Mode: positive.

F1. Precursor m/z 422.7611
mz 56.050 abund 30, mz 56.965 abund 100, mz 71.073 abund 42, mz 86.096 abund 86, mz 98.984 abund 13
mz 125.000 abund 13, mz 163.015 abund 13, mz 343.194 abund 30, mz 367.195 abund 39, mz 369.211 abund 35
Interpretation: Low-mass fragments fit 86.096 C5H12N+, 56.050 C3H6N+. Commonly read as 86.096 (leucine or isoleucine immonium), though other structures fit. RT = 813 s

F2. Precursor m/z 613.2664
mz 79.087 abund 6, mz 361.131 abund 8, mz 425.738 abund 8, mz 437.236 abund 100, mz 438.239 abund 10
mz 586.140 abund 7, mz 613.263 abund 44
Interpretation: Losses from the precursor: C6H8O6 to 437.236. Ranked ion formulas (unconfirmed): C30H45O11S+ (score 0.19, explains 67%). RT = 306 s

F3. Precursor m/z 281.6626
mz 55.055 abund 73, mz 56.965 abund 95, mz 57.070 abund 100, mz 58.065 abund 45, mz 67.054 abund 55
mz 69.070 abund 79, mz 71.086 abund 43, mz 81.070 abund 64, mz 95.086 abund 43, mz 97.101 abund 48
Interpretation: Low-mass fragments fit 81.070 C6H9+, 71.086 C5H11+, 69.070 C5H9+, 67.054 C5H7+, 58.065 C3H8N+, 57.070 C4H9+, 55.055 C4H7+. RT = 880 s

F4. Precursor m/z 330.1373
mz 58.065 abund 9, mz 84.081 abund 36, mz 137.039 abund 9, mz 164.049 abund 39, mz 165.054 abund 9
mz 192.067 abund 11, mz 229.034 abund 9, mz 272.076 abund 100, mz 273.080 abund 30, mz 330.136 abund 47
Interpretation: Low-mass fragments fit 84.081 C5H10N+, 58.065 C3H8N+. Commonly read as 84.081 (lysine or pipecolate immonium), though other structures fit. RT = 433 s

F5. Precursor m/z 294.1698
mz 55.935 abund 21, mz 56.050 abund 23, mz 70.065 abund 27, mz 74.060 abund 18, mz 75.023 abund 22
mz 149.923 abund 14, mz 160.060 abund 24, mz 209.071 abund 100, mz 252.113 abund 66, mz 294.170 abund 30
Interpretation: Low-mass fragments fit 74.060 C3H8NO+, 70.065 C4H8N+, 56.050 C3H6N+. Commonly read as 70.065 (proline immonium), though other structures fit. RT = 244 s

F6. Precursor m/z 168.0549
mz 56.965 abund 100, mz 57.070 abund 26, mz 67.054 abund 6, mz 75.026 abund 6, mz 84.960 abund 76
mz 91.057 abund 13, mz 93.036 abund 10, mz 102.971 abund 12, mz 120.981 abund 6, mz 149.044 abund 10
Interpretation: Unknown. RT = 398 s

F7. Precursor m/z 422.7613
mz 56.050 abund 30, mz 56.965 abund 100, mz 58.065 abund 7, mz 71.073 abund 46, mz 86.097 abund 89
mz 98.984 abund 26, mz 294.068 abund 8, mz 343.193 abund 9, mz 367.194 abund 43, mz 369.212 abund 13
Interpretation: Low-mass fragments fit 86.097 C5H12N+, 58.065 C3H8N+, 56.050 C3H6N+. Commonly read as 86.097 (leucine or isoleucine immonium), though other structures fit. RT = 665 s

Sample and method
Organism or sample type: Homo sapiens
Acquired on: Q Exactive
Clinical group: first episode psychosis
Material: plasma
Dataset: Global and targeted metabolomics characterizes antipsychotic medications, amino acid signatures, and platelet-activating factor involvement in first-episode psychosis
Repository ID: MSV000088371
